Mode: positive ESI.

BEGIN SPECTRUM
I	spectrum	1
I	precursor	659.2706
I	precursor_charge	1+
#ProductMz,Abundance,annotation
70.0655,100,C4H8N+
86.0965,15,C5H12N+
153.1024,30,C8H13N2O+
185.0923,44,C8H13N2O3+
196.0607,15,C9H10NO4+
201.0871,12,C8H13N2O4+
201.1059,26,C9H17N2OS+
213.0872,28,C9H13N2O4+
229.1008,23,
292.1291,14,C14H18N3O4+
310.1403,24,C14H20N3O5+
358.1440,10,
441.1818,9,
447.1911,15,
END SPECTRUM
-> Likely formula C27H42N6O11S ([M+H]+, ion C27H43N6O11S+). RT = 122 s.
Chance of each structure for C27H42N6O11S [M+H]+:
CSCCC(NC(=O)C1CCCN1C(=O)C(CC(=O)O)NC(=O)C1CCCN1)C(=O)NC(CCC(=O)O)C(=O)NC(C)C(=O)O (in silico) (0.05)
CSCCC(NC(=O)C1CCCN1C(=O)C1CCCN1C(=O)C(N)CC(=O)O)C(=O)NC(CCC(=O)O)C(=O)NC(C)C(=O)O (in silico) (0.05)
other (0.90)

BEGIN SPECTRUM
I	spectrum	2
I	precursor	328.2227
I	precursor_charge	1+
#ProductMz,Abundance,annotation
70.0655,37,C4H8N+
72.0811,43,C4H10N+
84.0445,6,C4H6NO+
84.0809,10,C5H10N+
86.0965,100,C5H12N+
110.0713,22,C5H8N3+
116.0706,41,C5H10NO2+
120.0808,58,C8H10N+
129.1022,9,
156.0770,6,C6H10N3O2+
159.0914,6,C10H11N2+
183.1127,6,C9H15N2O2+
185.1649,19,C10H21N2O+
213.1604,7,C11H21N2O2+
END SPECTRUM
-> Likely formula C16H29N3O4 ([M+H]+, ion C16H30N3O4+). A better scan would help confirm this. RT = 123 s.
Chance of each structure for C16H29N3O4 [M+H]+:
Diprotin B, CC(C)CC(NC(=O)C1CCCN1C(=O)C(N)C(C)C)C(=O)O (0.16)
CCC(C)C(NC(=O)C1CCCN1C(=O)C(N)C(C)C)C(=O)O (0.11)
other (0.73)

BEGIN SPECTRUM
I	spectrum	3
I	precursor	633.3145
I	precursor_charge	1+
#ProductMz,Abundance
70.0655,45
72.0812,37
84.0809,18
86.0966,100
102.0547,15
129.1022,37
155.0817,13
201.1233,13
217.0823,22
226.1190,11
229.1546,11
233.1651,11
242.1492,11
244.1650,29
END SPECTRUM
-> Low-mass fragments fit 155.0817 C7H11N2O2+, 102.0547 C4H8NO2+, 86.0966 C5H12N+, 84.0809 C5H10N+, 72.0812 C4H10N+, 70.0655 C4H8N+. Commonly read as 86.0966 (leucine or isoleucine immonium), 84.0809 (lysine or pipecolate immonium), 70.0655 (proline immonium), though other structures fit. RT = 123 s

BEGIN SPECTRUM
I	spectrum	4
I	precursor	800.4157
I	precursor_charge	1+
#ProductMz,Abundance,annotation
70.0655,68,C4H8N+
84.0446,29,C4H6NO+
101.0710,100,C4H9N2O+
115.0867,15,C5H11N2O+
141.1024,19,C7H13N2O+
169.0971,10,C8H13N2O2+
183.1129,9,C9H15N2O2+
200.1400,9,C9H18N3O2+
217.1186,17,C9H17N2O4+
226.1189,54,C10H16N3O3+
279.1451,10,
297.1558,15,
325.1870,14,
396.2242,13,
END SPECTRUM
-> Best ion formula, uncertain: C34H58N9O13+. RT = 123 s

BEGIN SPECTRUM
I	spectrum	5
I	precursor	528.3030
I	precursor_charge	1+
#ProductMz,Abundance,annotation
70.0655,100,C4H8N+
72.0811,18,C4H10N+
84.0808,11,C5H10N+
86.0966,32,C5H12N+
110.0713,9,C5H8N3+
129.1022,10,
183.1494,57,C10H19N2O+
186.1237,7,C8H16N3O2+
187.1080,9,C8H15N2O3+
211.1441,31,C11H19N2O2+
217.1188,9,C9H17N2O4+
245.1128,8,C10H17N2O5+
261.1445,9,C11H21N2O5+
358.1979,35,C16H28N3O6+
END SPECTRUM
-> Best ion formula, uncertain: C24H42N5O8+. RT = 124 s

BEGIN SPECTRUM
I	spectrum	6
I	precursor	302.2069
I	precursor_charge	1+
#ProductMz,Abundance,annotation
70.0655,20,C4H8N+
72.0811,11,C4H10N+
86.0966,100,C5H12N+
118.0863,10,C5H12NO2+
143.1179,8,C7H15N2O+
157.1337,44,C8H17N2O+
185.1286,26,C9H17N2O2+
189.1235,15,C8H17N2O3+
END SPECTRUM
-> [M+H]+ of C14H27N3O4; a weak lead is Ala-Ile-Val, CCC(C)C(NC(=O)C(C)N)C(=O)NC(C(=O)O)C(C)C or something close to it. RT = 124 s.
Chance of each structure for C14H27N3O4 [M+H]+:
Ala-Ile-Val, CCC(C)C(NC(=O)C(C)N)C(=O)NC(C(=O)O)C(C)C (0.56)
Ala-Leu-Val, CC(C)CC(NC(=O)C(C)N)C(=O)NC(C(=O)O)C(C)C (0.06)
other (0.38)

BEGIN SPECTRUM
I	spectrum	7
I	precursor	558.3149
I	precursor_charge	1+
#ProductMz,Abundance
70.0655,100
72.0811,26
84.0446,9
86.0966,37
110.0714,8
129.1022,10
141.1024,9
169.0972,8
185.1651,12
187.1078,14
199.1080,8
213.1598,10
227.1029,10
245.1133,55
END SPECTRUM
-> Low-mass fragments fit 141.1024 C7H13N2O+, 110.0714 C5H8N3+, 86.0966 C5H12N+, 84.0446 C4H6NO+, 72.0811 C4H10N+, 70.0655 C4H8N+. Commonly read as 86.0966 (leucine or isoleucine immonium), 70.0655 (proline immonium), though other structures fit. RT = 125 s

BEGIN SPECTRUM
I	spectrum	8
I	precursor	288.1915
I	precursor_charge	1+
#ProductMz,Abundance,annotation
70.0654,7,C4H8N+
72.0811,60,C4H10N+
86.0965,100,C5H12N+
110.0713,4,C5H8N3+
118.0863,9,C5H12NO2+
129.1022,36,
132.1020,12,C6H14NO2+
143.1180,23,C7H15N2O+
157.0972,12,C7H13N2O2+
171.1129,15,C8H15N2O2+
175.1077,14,C7H15N2O3+
189.1234,11,C8H17N2O3+
END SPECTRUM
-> [M+H]+ of C13H25N3O4; a weak lead is Ile-Gly-Val, CCC(C)C(N)C(=O)NCC(=O)NC(C(=O)O)C(C)C or something close to it. RT = 126 s.
Chance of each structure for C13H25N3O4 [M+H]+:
Ile-Gly-Val, CCC(C)C(N)C(=O)NCC(=O)NC(C(=O)O)C(C)C (0.55)
Leu-Gly-Val, CC(C)CC(N)C(=O)NCC(=O)NC(C(=O)O)C(C)C (0.06)
other (0.39)

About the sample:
Species: Mus musculus
Instrument: Q Exactive
Study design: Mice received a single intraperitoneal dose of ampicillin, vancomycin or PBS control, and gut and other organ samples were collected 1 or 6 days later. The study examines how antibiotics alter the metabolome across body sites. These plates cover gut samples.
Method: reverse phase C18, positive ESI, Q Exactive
Material: duodenum
Extract: methanol-water (1:1)
Data set: ABX 3D Mouse Plates 1-16
Keywords: 3DMouse
MassIVE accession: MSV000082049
